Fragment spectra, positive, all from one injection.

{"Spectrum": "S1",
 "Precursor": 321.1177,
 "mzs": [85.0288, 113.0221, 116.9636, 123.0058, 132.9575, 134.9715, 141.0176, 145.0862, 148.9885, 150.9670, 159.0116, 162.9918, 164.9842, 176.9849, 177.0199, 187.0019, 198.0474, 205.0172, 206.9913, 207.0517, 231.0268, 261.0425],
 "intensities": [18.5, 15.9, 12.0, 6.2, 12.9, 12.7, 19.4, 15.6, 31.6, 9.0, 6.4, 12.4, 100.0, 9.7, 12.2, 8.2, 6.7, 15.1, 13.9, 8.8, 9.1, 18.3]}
Neutral losses: C6H8O6 to 145.0862. RT = 76 s

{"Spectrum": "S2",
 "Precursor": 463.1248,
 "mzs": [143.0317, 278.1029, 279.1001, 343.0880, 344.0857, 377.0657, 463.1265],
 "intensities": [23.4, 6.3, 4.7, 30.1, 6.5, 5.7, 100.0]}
Likely Cc1cc(C)nc(NS(=O)(=O)c2ccc(NC3OC(CO)C(O)C(O)C3O)cc2)n1 (C18H24N4O7S, [M+Na]+). Likely class: Benzene and substituted derivatives. This ion alone may not settle the call. Estimated probability 0.71. RT = 66 s.
Assigned peaks: m/z 463.1265 C18H24N4NaO7S+ (precursor) | m/z 343.0880 C15H16N2NaO6+ | m/z 279.1001 C10H19N2O5S+

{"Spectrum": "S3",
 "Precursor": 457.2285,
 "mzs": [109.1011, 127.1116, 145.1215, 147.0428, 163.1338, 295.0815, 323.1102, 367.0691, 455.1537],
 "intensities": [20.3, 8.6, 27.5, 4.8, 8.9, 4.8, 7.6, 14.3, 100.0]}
Fragments with one fitting formula: 127.1116 C8H15O+, 109.1011 C8H13+. RT = 87 s

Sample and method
Source given for the study: food metagenome
Instrument: maXis
Sample: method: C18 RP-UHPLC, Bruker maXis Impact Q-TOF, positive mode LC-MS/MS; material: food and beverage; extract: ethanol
Dataset: Global Foodomics dataset 3500
Accession: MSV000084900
